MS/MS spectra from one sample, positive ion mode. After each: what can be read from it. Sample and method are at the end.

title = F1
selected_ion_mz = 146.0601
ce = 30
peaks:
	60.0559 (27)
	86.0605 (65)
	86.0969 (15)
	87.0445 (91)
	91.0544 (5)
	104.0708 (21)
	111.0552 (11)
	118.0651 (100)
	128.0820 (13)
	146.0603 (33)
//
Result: Ion formula C9H8NO+; adduct and structure open. This scan alone may not settle the call. The spectrum may be mixed. Elutes at 4.8 min.

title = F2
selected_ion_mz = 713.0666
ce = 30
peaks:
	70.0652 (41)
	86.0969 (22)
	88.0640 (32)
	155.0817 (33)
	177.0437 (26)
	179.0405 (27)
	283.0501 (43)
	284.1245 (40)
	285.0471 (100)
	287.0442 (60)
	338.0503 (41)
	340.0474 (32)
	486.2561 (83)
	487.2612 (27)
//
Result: Small ions: 155.0817 C7H11N2O2+, 86.0969 C5H12N+, 70.0652 C4H8N+. Possible markers: 86.0969 (leucine or isoleucine immonium), 70.0652 (proline immonium). Elutes at 4.5 min.

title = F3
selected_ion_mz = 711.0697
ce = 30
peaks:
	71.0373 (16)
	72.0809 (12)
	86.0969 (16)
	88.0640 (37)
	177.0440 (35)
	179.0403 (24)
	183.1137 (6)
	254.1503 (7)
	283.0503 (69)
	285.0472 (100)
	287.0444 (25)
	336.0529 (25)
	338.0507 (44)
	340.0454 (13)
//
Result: Small ions: 86.0969 C5H12N+, 72.0809 C4H10N+. Possible markers: 86.0969 (leucine or isoleucine immonium). Elutes at 4.5 min.

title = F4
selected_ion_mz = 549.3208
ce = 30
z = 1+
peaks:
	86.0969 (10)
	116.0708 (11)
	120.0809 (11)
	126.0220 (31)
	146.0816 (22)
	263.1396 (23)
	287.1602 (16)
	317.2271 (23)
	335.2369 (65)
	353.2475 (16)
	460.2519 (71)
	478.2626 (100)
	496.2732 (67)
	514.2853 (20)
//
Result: [M+NH4]+ of C26H45NO8S; a weak lead is CC(CCC(=O)NCCS(=O)(=O)O)C1CCC2C3C(O)CC4C(O)C(O)CCC4(C)C3CC(O)C12C or something close to it. Likely class: Steroids and steroid derivatives. Elutes at 5.0 min.
Candidates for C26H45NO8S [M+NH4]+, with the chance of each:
- CC(CCC(=O)NCCS(=O)(=O)O)C1CCC2C3C(O)CC4C(O)C(O)CCC4(C)C3CC(O)C12C, p=0.10
- CC(CCC(=O)NCCS(=O)(=O)O)C1CCC2(O)C3C(O)CC4CC(O)CC(O)C4(C)C3CCC12C, p=0.05
- CC(CCC(=O)NCCS(=O)(=O)O)C1CCC2C3C(O)C(O)C4CC(O)CCC4(C)C3CC(O)C12C (in silico), p=0.03
- something else, p=0.82
Fragment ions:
- 86.0969 C5H12N+
- 116.0708 C5H10NO2+
- 120.0809 C8H10N+
- 126.0220 C2H8NO3S+
- 146.0816 C6H12NO3+
- 263.1396 C14H19N2O3+
- 287.1602 C13H23N2O5+
- 460.2519 C26H38NO4S+ loss of H11NO4
- 478.2626 C26H40NO5S+ loss of H9NO3
- 496.2732 C26H42NO6S+ loss of 2 H2O + NH3

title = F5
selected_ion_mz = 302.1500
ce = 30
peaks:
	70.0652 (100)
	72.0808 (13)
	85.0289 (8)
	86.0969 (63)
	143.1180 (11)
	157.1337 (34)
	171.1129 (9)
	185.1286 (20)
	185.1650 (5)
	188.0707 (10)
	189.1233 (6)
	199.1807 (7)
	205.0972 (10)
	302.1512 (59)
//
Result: Ion formula probably C16H20N3O3+. The call may need more than this one scan. The spectrum may be mixed. Elutes at 4.5 min.
Candidates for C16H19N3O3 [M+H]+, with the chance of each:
- prolyltryptophan, O=C(O)C(Cc1c[nH]c2ccccc12)NC(=O)C1CCCN1, p=0.51
- something else, p=0.49
Fragment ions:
- 70.0652 C4H8N+
- 72.0808 C4H10N+
- 85.0289 C4H5O2+
- 86.0969 C5H12N+
- 143.1180 C7H15N2O+
- 171.1129 C8H15N2O2+
- 188.0707 C11H10NO2+
- 205.0972 C11H13N2O2+ loss of C5H7NO
- 302.1512 C16H20N3O3+ (precursor)

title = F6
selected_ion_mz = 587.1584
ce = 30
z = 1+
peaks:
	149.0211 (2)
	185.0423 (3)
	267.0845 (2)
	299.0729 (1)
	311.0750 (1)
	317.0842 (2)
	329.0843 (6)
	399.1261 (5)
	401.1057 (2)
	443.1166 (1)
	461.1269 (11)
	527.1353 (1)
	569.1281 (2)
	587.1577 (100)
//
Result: [M+Na]+ of C23H32O16; a weak lead is Cc1occc(=O)c1OC1OC(COC(=O)CC(C)(O)CC(=O)O)C(O)C(O)C1OC1OCC(O)(CO)C1O or something close to it. Elutes at 5.1 min.
Candidates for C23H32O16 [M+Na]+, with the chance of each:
- Cc1occc(=O)c1OC1OC(COC(=O)CC(C)(O)CC(=O)O)C(O)C(O)C1OC1OCC(O)(CO)C1O, p=0.67
- something else, p=0.33
Fragment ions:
- 149.0211 C6H6NaO3+
- 185.0423 C6H10NaO5+
- 267.0845 C11H16NaO6+
- 317.0842 C11H18NaO9+
- 329.0843 C12H18NaO9+
- 399.1261 C16H24NaO10+
- 401.1057 C15H22NaO11+
- 443.1166 C17H24NaO12+
- 461.1269 C17H26NaO13+
- 587.1577 C23H32NaO16+ (precursor)

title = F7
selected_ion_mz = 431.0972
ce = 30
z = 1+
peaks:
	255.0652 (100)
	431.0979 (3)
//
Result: Ion C21H19O10+, likely [M+H]+ of C21H18O10; structure open. This scan alone may not settle the call. Elutes at 4.5 min.
Fragment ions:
- 255.0652 C15H11O4+
- 431.0979 C21H19O10+ (precursor)

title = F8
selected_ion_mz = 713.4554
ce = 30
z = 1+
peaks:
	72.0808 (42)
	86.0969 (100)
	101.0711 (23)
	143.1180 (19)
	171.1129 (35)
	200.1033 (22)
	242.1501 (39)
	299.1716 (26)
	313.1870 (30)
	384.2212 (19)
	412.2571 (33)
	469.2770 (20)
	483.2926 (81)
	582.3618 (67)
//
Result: Ion formula probably C33H61N8O9+. Elutes at 5.1 min.
Fragment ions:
- 72.0808 C4H10N+
- 86.0969 C5H12N+
- 101.0711 C4H9N2O+
- 143.1180 C7H15N2O+
- 171.1129 C8H15N2O2+
- 200.1033 C8H14N3O3+
- 242.1501 C11H20N3O3+
- 299.1716 C13H23N4O4+
- 384.2212 C12H30N7O7+
- 412.2571 C21H36N2O6+•
- 469.2770 C21H37N6O6+
- 483.2926 C22H39N6O6+
- 582.3618 C27H48N7O7+

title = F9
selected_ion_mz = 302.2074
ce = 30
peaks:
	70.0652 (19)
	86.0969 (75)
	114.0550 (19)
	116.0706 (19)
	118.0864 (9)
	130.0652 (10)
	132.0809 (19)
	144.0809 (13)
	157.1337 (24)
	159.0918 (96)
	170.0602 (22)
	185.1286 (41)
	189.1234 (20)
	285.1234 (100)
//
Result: Ion C14H28N3O4+, likely [M+H]+ of C14H27N3O4; structure open. The spectrum may be mixed. Elutes at 5.0 min.
Fragment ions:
- 70.0652 C4H8N+
- 86.0969 C5H12N+
- 114.0550 C5H8NO2+
- 116.0706 C5H10NO2+
- 118.0864 C5H12NO2+
- 130.0652 C9H8N+
- 132.0809 C9H10N+
- 144.0809 C10H10N+
- 157.1337 C8H17N2O+
- 159.0918 C10H11N2+
- 185.1286 C9H17N2O2+
- 189.1234 C8H17N2O3+

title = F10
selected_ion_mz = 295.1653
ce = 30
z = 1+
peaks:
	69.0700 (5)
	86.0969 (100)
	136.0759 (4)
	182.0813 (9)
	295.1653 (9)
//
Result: [M+H]+ of C15H22N2O4; a weak lead is H-Leu-Tyr-OH, CC(C)CC(N)C(=O)NC(Cc1ccc(O)cc1)C(=O)O or something close to it. Likely class: Carboxylic acids and derivatives. Elutes at 4.8 min.
Candidates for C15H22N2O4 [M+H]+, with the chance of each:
- H-Leu-Tyr-OH, CC(C)CC(N)C(=O)NC(Cc1ccc(O)cc1)C(=O)O, p=0.65
- Ile-Tyr, CCC(C)C(N)C(=O)NC(Cc1ccc(O)cc1)C(=O)O, p=0.11
- something else, p=0.24
Fragment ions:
- 69.0700 C5H9+
- 86.0969 C5H12N+
- 182.0813 C9H12NO3+
- 295.1653 C15H23N2O4+ (precursor)

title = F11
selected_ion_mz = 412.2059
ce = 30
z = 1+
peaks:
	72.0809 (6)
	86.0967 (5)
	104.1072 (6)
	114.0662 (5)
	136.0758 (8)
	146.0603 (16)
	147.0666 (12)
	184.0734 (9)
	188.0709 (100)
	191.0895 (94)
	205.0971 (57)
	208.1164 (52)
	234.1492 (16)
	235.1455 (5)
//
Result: Small ions: 147.0666 C7H7N4+, 136.0758 C8H10NO+, 114.0662 C4H8N3O+, 104.1072 C5H14NO+, 72.0809 C4H10N+. Elutes at 4.8 min.

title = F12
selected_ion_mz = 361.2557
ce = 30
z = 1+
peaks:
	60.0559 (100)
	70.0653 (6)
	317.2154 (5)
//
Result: Small ions: 70.0653 C4H8N+. Elutes at 4.4 min.

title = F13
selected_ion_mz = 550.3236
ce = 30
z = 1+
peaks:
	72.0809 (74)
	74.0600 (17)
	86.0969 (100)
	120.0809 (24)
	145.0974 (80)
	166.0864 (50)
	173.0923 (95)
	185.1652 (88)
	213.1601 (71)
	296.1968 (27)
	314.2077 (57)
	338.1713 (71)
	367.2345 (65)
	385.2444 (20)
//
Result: Ion C27H44N5O7+, likely [M+H]+ of C27H43N5O7; structure open. Elutes at 4.7 min.
Fragment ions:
- 72.0809 C4H10N+
- 74.0600 C3H8NO+
- 86.0969 C5H12N+
- 120.0809 C8H10N+
- 145.0974 C6H13N2O2+
- 166.0864 C9H12NO2+
- 173.0923 C7H13N2O3+
- 185.1652 C10H21N2O+
- 213.1601 C11H21N2O2+
- 296.1968 C15H26N3O3+
- 314.2077 C15H28N3O4+
- 338.1713 C16H24N3O5+
- 367.2345 C18H31N4O4+
- 385.2444 C18H33N4O5+

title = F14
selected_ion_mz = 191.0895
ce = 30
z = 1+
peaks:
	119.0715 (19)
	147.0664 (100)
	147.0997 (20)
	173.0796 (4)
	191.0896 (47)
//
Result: Reads as siloxane background ion. Elutes at 4.8 min.

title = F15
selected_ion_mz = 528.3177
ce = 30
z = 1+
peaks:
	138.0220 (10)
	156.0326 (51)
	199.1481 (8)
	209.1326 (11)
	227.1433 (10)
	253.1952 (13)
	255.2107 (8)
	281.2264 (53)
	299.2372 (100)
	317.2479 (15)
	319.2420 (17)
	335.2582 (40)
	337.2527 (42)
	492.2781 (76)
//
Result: No confident match or formula. Elutes at 4.4 min.

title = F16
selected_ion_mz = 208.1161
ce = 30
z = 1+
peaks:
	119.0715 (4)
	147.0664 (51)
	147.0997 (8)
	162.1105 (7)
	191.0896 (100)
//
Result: Precursor loses NH3 to 191.0896. Elutes at 4.8 min.

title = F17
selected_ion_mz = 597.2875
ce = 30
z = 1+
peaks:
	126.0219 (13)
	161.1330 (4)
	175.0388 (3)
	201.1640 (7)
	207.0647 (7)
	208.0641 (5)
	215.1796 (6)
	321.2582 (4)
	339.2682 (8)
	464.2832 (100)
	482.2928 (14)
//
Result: Ion formula C26H49N2O9S2+; adduct and structure open. Elutes at 4.6 min.

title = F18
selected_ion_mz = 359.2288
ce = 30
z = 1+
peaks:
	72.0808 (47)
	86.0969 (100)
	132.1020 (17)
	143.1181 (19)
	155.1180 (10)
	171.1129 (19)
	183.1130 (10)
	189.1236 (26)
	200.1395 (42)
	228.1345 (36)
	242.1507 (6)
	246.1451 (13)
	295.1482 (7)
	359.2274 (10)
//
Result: [M+H]+ of C16H30N4O5; a weak lead is Asn-Leu-Ile, CCC(C)C(NC(=O)C(CC(C)C)NC(=O)C(N)CC(N)=O)C(=O)O or something close to it. Elutes at 4.8 min.
Candidates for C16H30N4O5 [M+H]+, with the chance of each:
- Asn-Ile-Ile, CCC(C)C(NC(=O)C(NC(=O)C(N)CC(N)=O)C(C)CC)C(=O)O, p=0.10
- Asn-Ile-Leu, CCC(C)C(NC(=O)C(N)CC(N)=O)C(=O)NC(CC(C)C)C(=O)O, p=0.04
- Asn-Leu-Ile, CCC(C)C(NC(=O)C(CC(C)C)NC(=O)C(N)CC(N)=O)C(=O)O, p=0.04
- something else, p=0.82
Fragment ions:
- 72.0808 C4H10N+
- 86.0969 C5H12N+
- 132.1020 C6H14NO2+
- 143.1181 C7H15N2O+
- 155.1180 C8H15N2O+
- 171.1129 C8H15N2O2+
- 183.1130 C9H15N2O2+
- 189.1236 C8H17N2O3+
- 200.1395 C9H18N3O2+
- 228.1345 C10H18N3O3+
- 242.1507 C11H20N3O3+
- 246.1451 C10H20N3O4+
- 359.2274 C16H31N4O5+ (precursor)

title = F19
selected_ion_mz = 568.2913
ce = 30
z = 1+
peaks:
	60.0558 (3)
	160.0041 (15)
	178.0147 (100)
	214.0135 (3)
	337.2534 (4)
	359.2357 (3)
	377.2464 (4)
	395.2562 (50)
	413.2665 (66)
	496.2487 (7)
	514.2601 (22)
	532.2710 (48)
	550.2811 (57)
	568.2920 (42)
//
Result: Tentatively CC(CCC(=O)NC(CO)CS(=O)(=O)O)C1CCC2C3C(O)CC4CC(O)CCC4(C)C3CC(O)C12C (C27H47NO8S, [M+Na]+). Elutes at 4.5 min.
Candidates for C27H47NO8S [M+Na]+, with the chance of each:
- CC(CCC(=O)NC(CO)CS(=O)(=O)O)C1CCC2C3C(O)CC4CC(O)CCC4(C)C3CC(O)C12C, p=0.70
- something else, p=0.30
Fragment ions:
- 178.0147 C3H9NNaO4S+
- 413.2665 C24H38NaO4+
- 550.2811 C27H45NNaO7S+ loss of H2O
- 568.2920 C27H47NNaO8S+ (precursor)

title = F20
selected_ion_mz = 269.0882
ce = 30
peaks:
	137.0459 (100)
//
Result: Likely Inosine, O=c1nc[nH]c2c1ncn2C1OC(CO)C(O)C1O (C10H12N4O5, [M+H]+). Likely class: Purine nucleosides. This scan alone may not settle the call. Elutes at 4.4 min.
Candidates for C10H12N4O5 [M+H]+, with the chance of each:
- Inosine, O=c1nc[nH]c2c1ncn2C1OC(CO)C(O)C1O, p=0.75
- Allopurinol riboside, OCC1OC(n2ncc3c(O)ncnc32)C(O)C1O, p=0.03
- something else, p=0.22
Fragment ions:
- 137.0459 C5H5N4O+

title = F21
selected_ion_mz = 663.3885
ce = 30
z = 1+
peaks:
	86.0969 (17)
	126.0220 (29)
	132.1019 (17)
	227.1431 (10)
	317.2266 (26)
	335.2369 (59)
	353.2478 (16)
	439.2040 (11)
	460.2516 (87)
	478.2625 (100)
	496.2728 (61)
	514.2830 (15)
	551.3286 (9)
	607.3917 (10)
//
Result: Small ions: 132.1019 C6H14NO2+, 86.0969 C5H12N+. Possible markers: 86.0969 (leucine or isoleucine immonium). Elutes at 5.0 min.

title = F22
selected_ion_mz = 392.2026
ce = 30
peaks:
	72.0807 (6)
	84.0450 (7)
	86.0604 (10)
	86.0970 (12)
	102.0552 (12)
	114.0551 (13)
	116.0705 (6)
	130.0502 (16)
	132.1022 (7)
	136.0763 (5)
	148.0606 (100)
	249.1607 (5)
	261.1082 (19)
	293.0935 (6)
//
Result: Candidate ion formulas, none certain: C16H30N3O8+ (79% of fragment height). If C16H30N3O8+: peaks explained: 261.1082 C10H17N2O6+, 249.1607 C14H21N2O2+, 148.0606 C5H10NO4+, 136.0763 C8H10NO+, 132.1022 C6H14NO2+, 130.0502 C5H8NO3+, 116.0705 C5H10NO2+, 114.0551 C5H8NO2+, 102.0552 C4H8NO2+, 86.0970 C5H12N+, 86.0604 C4H8NO+, 84.0450 C4H6NO+, 72.0807 C4H10N+. Elutes at 5.0 min.

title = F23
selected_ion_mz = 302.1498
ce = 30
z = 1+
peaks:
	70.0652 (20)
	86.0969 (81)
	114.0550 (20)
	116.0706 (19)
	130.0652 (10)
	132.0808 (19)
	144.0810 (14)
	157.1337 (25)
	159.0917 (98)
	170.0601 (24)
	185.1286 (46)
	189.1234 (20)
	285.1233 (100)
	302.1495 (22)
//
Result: Likely trp-pro, NC(Cc1c[nH]c2ccccc12)C(=O)N1CCCC1C(=O)O or a close isomer (C16H19N3O3, [M+H]+). Likely class: Carboxylic acids and derivatives. Elutes at 5.0 min.
Candidates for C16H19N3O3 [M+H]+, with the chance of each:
- trp-pro, NC(Cc1c[nH]c2ccccc12)C(=O)N1CCCC1C(=O)O, p=0.78
- something else, p=0.22
Fragment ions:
- 70.0652 C4H8N+
- 86.0969 C5H12N+
- 114.0550 C5H8NO2+
- 116.0706 C5H10NO2+
- 130.0652 C9H8N+
- 132.0808 C9H10N+
- 144.0810 C10H10N+
- 159.0917 C10H11N2+
- 170.0601 C11H8NO+
- 285.1233 C16H17N2O3+ loss of NH3
- 302.1495 C16H20N3O3+ (precursor)

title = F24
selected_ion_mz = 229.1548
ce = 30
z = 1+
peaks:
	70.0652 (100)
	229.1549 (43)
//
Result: [M+H]+ of C11H20N2O3; a weak lead is Pro-ile, CCC(C)C(NC(=O)C1CCCN1)C(=O)O or something close to it. Likely class: Carboxylic acids and derivatives. Elutes at 4.5 min.
Candidates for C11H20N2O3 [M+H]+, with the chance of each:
- Pro-ile, CCC(C)C(NC(=O)C1CCCN1)C(=O)O, p=0.37
- something else, p=0.63
Fragment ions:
- 70.0652 C4H8N+
- 229.1549 C11H21N2O3+ (precursor)

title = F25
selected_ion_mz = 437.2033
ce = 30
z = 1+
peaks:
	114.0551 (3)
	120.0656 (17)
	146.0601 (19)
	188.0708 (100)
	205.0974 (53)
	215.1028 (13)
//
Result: Candidate ion formulas, none certain: C20H29N4O7+ (87% of fragment height). If right, neutral C20H28N4O7, [M+H]+. If C20H29N4O7+: assigned ions: 215.1028 C9H15N2O4+, 205.0974 C11H13N2O2+, 188.0708 C11H10NO2+, 146.0601 C9H8NO+, 120.0656 C4H10NO3+. Elutes at 4.8 min.

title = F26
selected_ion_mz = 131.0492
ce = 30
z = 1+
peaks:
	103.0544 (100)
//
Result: Ion formula C9H7O+; adduct and structure open. This scan alone may not settle the call. Elutes at 4.8 min.
Candidates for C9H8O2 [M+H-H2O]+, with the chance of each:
- Cinnamic acid, O=C(O)C=Cc1ccccc1, p=0.25
- something else, p=0.75
Fragment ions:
- 103.0544 C8H7+ loss of CO

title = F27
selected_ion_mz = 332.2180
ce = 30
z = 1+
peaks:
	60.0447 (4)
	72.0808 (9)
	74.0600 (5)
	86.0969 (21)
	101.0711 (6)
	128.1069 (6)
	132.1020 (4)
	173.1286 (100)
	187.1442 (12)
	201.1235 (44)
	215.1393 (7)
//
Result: Ion C15H30N3O5+, likely [M+H]+ of C15H29N3O5; structure open. Elutes at 4.7 min.
Candidates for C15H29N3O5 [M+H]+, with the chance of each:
- Thr-Val-Leu, CC(C)CC(NC(=O)C(NC(=O)C(N)C(C)O)C(C)C)C(=O)O, p=0.20
- Thr-Val-Ile, CCC(C)C(NC(=O)C(NC(=O)C(N)C(C)O)C(C)C)C(=O)O, p=0.14
- something else, p=0.66
Fragment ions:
- 72.0808 C4H10N+
- 74.0600 C3H8NO+
- 86.0969 C5H12N+
- 101.0711 C4H9N2O+
- 128.1069 C7H14NO+
- 132.1020 C6H14NO2+
- 173.1286 C8H17N2O2+
- 187.1442 C9H19N2O2+
- 201.1235 C9H17N2O3+
- 215.1393 C10H19N2O3+

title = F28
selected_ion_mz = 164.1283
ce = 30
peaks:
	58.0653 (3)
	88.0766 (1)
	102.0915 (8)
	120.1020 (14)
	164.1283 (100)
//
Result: Likely tris(2-hydroxyethyl)-methylazanium, C[N+](CCO)(CCO)CCO (C7H18NO3, [M]+). Elutes at 5.0 min.
Candidates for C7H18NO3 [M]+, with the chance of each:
- tris(2-hydroxyethyl)-methylazanium, C[N+](CCO)(CCO)CCO, p=0.75
- something else, p=0.25
Fragment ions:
- 58.0653 C3H8N+
- 88.0766 C4H10NO+ loss of C3H8O2
- 102.0915 C5H12NO+ loss of C2H6O2
- 120.1020 C5H14NO2+ loss of C2H4O
- 164.1283 C7H18NO3+ (precursor)

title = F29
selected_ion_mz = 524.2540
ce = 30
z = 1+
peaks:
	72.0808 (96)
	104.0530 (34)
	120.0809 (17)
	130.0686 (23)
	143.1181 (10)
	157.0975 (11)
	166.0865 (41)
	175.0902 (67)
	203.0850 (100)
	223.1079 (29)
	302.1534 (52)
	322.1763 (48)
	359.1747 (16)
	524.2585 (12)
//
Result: Small ions: 166.0865 C9H12NO2+, 157.0975 C7H13N2O2+, 143.1181 C7H15N2O+, 120.0809 C8H10N+, 72.0808 C4H10N+. Possible markers: 120.0809 (phenylalanine immonium). Candidate ion formulas, none certain: C24H38N5O6S+ (100% of fragment height). Elutes at 4.9 min.

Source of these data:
Instrument: Thermo Q Exactive HF hybrid Orbitrap
Study design: Mice of the genetically resistant CBA/J strain were switched for two days to a free L-amino acid diet, a casein diet or vivarium chow, without infection. Small intestinal content metabolomics asks how dietary amino acids change the gut metabolome that supports Salmonella Typhimurium colonization.
Sample metadata: run type: pooled QC; material: Feces; chromatography: HILIC; XBridge BEH Amide (100 x 2.1mm,2.5um)
Data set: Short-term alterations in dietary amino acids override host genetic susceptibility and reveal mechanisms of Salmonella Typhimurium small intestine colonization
